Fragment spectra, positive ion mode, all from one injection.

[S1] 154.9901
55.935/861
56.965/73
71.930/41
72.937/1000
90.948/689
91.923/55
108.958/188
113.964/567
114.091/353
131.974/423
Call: Reads as inorganic or metal-containing ion. RT = 12.3 min

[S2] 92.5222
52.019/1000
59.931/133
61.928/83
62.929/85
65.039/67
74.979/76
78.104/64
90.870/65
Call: No confident match or formula. RT = 12.3 min

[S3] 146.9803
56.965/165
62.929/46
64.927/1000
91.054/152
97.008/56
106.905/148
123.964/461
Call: Reads as inorganic or metal-containing ion. RT = 12.3 min

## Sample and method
Source: Homo sapiens
MS platform: Q Exactive
Clinical group: first episode psychosis
Material: plasma
Dataset: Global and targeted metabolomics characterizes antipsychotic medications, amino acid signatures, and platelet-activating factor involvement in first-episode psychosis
